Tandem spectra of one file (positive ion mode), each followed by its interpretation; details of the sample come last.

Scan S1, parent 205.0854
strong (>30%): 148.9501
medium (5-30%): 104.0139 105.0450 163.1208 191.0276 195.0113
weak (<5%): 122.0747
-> Best ion formula, uncertain: C12H13O3+. A better scan would help confirm this. Some main peaks are unassigned, so the spectrum may be mixed. Eluted at 607 s.

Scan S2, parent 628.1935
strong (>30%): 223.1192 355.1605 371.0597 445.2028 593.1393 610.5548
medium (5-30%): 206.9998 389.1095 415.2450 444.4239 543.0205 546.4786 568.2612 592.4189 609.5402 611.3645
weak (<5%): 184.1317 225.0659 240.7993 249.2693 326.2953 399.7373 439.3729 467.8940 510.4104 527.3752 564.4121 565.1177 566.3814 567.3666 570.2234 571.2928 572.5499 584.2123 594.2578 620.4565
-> Reads as siloxane background ion. A better scan would help confirm this. Estimated probability 0.93. Eluted at 610 s.

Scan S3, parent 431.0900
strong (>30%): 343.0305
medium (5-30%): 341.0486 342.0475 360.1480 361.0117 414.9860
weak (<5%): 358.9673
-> Reads as inorganic or metal-containing ion. A better scan would help confirm this. Estimated probability 0.78. Eluted at 613 s.

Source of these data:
Sample origin: Homo sapiens
Mass spectrometer: LTQ Velos ETD
Method: LC-MS/MS lipidomics, positive mode
Clinical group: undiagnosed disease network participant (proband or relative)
Material: blood plasma
Study: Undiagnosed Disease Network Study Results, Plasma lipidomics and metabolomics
